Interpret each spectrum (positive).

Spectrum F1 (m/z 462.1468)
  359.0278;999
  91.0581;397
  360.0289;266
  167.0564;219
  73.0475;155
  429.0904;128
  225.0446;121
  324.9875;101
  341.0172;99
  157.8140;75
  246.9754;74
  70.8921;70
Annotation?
Reads as siloxane background ion. Confidence 0.95. Observed at 29.9 min. Energy setting: 30.

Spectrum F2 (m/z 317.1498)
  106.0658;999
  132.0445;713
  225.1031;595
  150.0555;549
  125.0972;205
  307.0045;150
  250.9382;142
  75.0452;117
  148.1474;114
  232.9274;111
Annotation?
Ion C17H21N2O4+, likely [M+H]+ of C17H20N2O4; structure open. Confidence 0.72. Observed at 29.9 min. Energy setting: 30.
Assigned peaks: m/z 75.0452 C3H7O2+; m/z 106.0658 C7H8N+; m/z 125.0972 C8H13O+; m/z 132.0445 C8H6NO+; m/z 150.0555 C8H8NO2+; m/z 225.1031 C14H13N2O+ (C3H8O3 lost)
Possible structures for C17H20N2O4 [M+H]+ (probability): Nc1ccc(Cc2ccc(NC(=O)OCC(O)CO)cc2)cc1 (in silico) 18%; something else 82%

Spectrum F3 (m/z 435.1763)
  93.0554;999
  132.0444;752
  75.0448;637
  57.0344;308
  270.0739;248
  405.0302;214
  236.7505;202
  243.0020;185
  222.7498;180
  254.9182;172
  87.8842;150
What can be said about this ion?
Tentative composition C21H27N2O8+. Another ion of the same compound would help confirm this. Confidence 0.72. Observed at 30.0 min. Energy setting: 30.
Assigned peaks: m/z 57.0344 C3H5O+; m/z 75.0448 C3H7O2+; m/z 93.0554 C3H9O3+; m/z 132.0444 C8H6NO+; m/z 243.0020 C8H5NO8+•; m/z 270.0739 C12H14O7+•

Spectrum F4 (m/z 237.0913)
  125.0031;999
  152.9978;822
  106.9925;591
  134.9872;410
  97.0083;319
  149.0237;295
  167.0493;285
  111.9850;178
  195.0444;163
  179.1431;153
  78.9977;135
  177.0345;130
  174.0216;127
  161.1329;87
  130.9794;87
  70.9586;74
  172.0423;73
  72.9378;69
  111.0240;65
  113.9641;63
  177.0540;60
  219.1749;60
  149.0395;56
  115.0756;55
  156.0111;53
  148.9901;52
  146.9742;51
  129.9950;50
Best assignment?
No annotation. The spectrum may be mixed. Observed at 30.0 min. Energy setting: 30.

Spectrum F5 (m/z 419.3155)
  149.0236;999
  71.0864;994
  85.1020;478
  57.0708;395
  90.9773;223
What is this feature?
Ion C26H43O4+, likely [M+H]+ of C26H42O4; structure open. Likely class: Benzene and substituted derivatives. Confidence 0.98. Observed at 30.1 min. Energy setting: 30.
Assigned peaks: m/z 57.0708 C4H9+; m/z 71.0864 C5H11+; m/z 85.1020 C6H13+; m/z 149.0236 C8H5O3+
Possible structures for C26H42O4 [M+H]+ (probability): Diisononyl phthalate, CC(C)CCCCCCOC(=O)c1ccccc1C(=O)OCCCCCCC(C)C 30%; Bis(3,5,5-trimethylhexyl) phthalate, CC(CCOC(=O)c1ccccc1C(=O)OCCC(C)CC(C)(C)C)CC(C)(C)C 5%; bis(2,4-dimethylheptyl) benzene-1,2-dicarboxylate, CCCC(C)CC(C)COC(=O)c1ccccc1C(=O)OCC(C)CC(C)CCC 3%; something else 62%

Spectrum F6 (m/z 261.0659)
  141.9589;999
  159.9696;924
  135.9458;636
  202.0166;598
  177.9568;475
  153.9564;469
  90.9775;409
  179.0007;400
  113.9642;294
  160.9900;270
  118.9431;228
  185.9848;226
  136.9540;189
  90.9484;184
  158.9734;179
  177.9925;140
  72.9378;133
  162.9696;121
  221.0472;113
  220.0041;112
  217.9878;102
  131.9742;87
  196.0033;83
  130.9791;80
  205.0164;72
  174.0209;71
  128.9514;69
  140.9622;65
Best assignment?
Reads as iron adduct ion (FeC9H19NO4+). Confidence 0.83. Observed at 30.1 min. Energy setting: 30.

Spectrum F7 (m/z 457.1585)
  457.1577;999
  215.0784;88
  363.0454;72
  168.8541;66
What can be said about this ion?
Tentative composition C21H26N2NaO8+. Another ion of the same compound would help confirm this. Observed at 30.3 min. Energy setting: 30.

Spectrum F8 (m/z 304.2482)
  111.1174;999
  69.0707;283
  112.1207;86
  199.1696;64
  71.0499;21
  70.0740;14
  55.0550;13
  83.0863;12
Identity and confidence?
[M+NH4]+ of C16H30O4, probably 2,2,4-Trimethyl-1,3-pentadienol diisobutyrate, CC(C)C(=O)OCC(C)(C)C(OC(=O)C(C)C)C(C)C. Likely class: Carboxylic acids and derivatives. Confidence 0.87. Observed at 30.3 min. Energy setting: 30.
Assigned peaks: m/z 69.0707 C5H9+; m/z 111.1174 C8H15+; m/z 199.1696 C12H23O2+
Possible structures for C16H30O4 [M+NH4]+ (probability): 2,2,4-Trimethyl-1,3-pentadienol diisobutyrate, CC(C)C(=O)OCC(C)(C)C(OC(=O)C(C)C)C(C)C 87%; (3-butanoyloxy-2,2,4-trimethylpentyl) butanoate, CCCC(=O)OCC(C)(C)C(OC(=O)CCC)C(C)C 4%; something else 9%

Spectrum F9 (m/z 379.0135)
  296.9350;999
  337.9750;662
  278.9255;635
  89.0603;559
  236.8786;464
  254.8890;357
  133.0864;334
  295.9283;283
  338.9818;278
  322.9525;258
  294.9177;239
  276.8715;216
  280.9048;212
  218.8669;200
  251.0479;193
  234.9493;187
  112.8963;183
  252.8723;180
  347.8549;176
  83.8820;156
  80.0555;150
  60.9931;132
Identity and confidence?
Reads as inorganic or metal-containing ion. Confidence 0.80. Observed at 30.3 min. Energy setting: 30.

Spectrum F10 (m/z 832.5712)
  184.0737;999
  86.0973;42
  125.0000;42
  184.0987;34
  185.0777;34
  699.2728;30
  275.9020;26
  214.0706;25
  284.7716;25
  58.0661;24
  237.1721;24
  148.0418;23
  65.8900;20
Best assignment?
Tentative composition C44H83NO11P+. Likely class: Glycerophospholipids. Confidence 0.72. Observed at 30.4 min. Energy setting: 30.
Assigned peaks: m/z 86.0973 C5H12N+; m/z 125.0000 C2H6O4P+; m/z 184.0737 C5H15NO4P+
Possible structures for C44H82NO11P [M+H]+ (probability): p-isopgf2-pc, CCCCCCCCCCCCCCCC(=O)OCC(COP(=O)([O-])OCC[N+](C)(C)C)OC(=O)CCCC=CCC1C(O)CC(O)C1C=CC(O)CCCCC 10%; CCCCCCCCCCCCCCCC(=O)OC(COC(=O)CCCCCCC1C(O)CC(=O)C1C=CC(O)CCCCC)COP(=O)([O-])OCC[N+](C)(C)C 3%; something else 87%

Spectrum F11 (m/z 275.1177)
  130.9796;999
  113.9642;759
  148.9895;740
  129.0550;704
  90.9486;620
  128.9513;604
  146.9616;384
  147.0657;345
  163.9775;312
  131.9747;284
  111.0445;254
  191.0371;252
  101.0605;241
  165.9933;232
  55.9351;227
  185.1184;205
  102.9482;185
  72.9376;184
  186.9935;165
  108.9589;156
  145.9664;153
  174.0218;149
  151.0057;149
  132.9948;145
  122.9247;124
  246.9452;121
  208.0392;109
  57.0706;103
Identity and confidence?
Reads as iron adduct ion (FeC11H25NO3+). Confidence 0.91. Observed at 30.4 min. Energy setting: 30.

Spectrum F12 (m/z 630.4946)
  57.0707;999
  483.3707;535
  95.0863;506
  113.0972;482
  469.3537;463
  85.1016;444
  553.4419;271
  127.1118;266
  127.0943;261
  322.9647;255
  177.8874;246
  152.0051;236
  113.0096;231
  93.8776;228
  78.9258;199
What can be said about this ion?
No confident match or formula. Observed at 30.4 min. Energy setting: 30.

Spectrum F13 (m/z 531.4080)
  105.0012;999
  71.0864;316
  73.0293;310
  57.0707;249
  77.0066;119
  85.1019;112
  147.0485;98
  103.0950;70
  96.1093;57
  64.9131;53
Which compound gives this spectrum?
Likely CCCCCCCCCCCCOC(=O)CCSCCC(=O)OCCCCCCC(O)CCCCC or a close isomer (C30H58O5S, [M+H]+). Likely class: Carboxylic acids and derivatives. Confidence 0.84. Observed at 30.4 min. Energy setting: 30.
Assigned peaks: m/z 57.0707 C4H9+; m/z 71.0864 C5H11+; m/z 73.0293 C3H5O2+; m/z 77.0066 C2H5OS+; m/z 85.1019 C6H13+; m/z 105.0012 C3H5O2S+; m/z 147.0485 C6H11O2S+
Possible structures for C30H58O5S [M+H]+ (probability): Didodecyl 3,3'-sulphinylbispropionate, CCCCCCCCCCCCOC(=O)CC[S+]([O-])CCC(=O)OCCCCCCCCCCCC 30%; CCCCCCCCCCCCOC(=O)CCSCCC(=O)OCCCCCCC(O)CCCCC 5%; CCCCCCCCCCCCOC(=O)CCSCC(O)C(=O)OCCCCCCCCCCCC 4%; CC(C)CCCCCCCCCOC(=O)CC[S+]([O-])CCC(=O)OCCCCCCCCCC(C)C (in silico) 3%; CCCCCCCCCCCCOC(=O)CCSCCC(=O)OCCCCCCCCCCCCO (in silico) 3%; something else 55%

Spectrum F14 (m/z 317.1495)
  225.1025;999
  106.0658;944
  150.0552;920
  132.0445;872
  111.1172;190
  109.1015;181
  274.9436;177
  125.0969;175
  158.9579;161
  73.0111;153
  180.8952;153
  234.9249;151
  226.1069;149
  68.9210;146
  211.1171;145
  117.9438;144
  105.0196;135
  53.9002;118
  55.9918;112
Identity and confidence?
Tentative composition C17H21N2O4+. Confidence 0.81. Observed at 30.4 min. Energy setting: 30.
Assigned peaks: m/z 106.0658 C7H8N+; m/z 109.1015 C8H13+; m/z 111.1172 C8H15+; m/z 125.0969 C8H13O+; m/z 132.0445 C8H6NO+; m/z 150.0552 C8H8NO2+; m/z 225.1025 C14H13N2O+ (C3H8O3 lost)
Possible structures for C17H20N2O4 [M+H]+ (probability): Nc1ccc(Cc2ccc(NC(=O)OCC(O)CO)cc2)cc1 (in silico) 18%; something else 82%

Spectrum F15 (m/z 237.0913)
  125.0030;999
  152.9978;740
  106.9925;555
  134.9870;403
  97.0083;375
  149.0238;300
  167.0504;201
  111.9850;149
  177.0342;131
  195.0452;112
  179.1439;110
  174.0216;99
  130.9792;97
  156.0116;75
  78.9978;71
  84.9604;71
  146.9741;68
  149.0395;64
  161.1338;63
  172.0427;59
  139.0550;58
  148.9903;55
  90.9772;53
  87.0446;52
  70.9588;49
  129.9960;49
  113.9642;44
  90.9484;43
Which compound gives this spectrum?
Unassigned. The spectrum may be mixed. Observed at 30.5 min. Energy setting: 30.

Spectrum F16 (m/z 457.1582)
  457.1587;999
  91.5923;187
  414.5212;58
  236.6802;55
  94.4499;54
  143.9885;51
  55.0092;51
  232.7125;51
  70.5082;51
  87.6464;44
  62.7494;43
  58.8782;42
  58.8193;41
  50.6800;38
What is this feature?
The ion is C21H26N2NaO8+. Another ion of the same compound would help confirm this. Observed at 30.6 min. Energy setting: 30.

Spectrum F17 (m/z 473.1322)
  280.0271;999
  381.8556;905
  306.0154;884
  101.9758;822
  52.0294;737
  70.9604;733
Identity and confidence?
The ion is C21H26KN2O8+. Another ion of the same compound would help confirm this. Observed at 30.6 min. Energy setting: 30.

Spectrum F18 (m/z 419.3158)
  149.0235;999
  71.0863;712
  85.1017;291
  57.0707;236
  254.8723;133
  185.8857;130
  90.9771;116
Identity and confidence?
Ion C26H43O4+, likely [M+H]+ of C26H42O4; structure open. Likely class: Benzene and substituted derivatives. Confidence 0.97. Observed at 30.6 min. Energy setting: 30.
Assigned peaks: m/z 57.0707 C4H9+; m/z 71.0863 C5H11+; m/z 85.1017 C6H13+; m/z 149.0235 C8H5O3+
Possible structures for C26H42O4 [M+H]+ (probability): Diisononyl phthalate, CC(C)CCCCCCOC(=O)c1ccccc1C(=O)OCCCCCCC(C)C 30%; Bis(3,5,5-trimethylhexyl) phthalate, CC(CCOC(=O)c1ccccc1C(=O)OCCC(C)CC(C)(C)C)CC(C)(C)C 5%; bis(2,4-dimethylheptyl) benzene-1,2-dicarboxylate, CCCC(C)CC(C)COC(=O)c1ccccc1C(=O)OCC(C)CC(C)CCC 3%; something else 62%

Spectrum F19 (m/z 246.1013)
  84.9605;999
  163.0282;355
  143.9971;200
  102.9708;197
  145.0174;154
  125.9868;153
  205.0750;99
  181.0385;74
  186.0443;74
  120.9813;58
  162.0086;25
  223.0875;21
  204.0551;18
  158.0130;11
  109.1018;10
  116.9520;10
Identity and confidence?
Reads as calcium adduct ion (CaC9H20NO4+). Confidence 0.85. Observed at 30.6 min. Energy setting: 30.

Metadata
Source given for the study: Reticulitermes speratus
Mass spectrometer: Q Exactive
Run details: organism: Reticulitermes speratus; isolate: WMC_MT552; tissue: Worker midgut content
Repository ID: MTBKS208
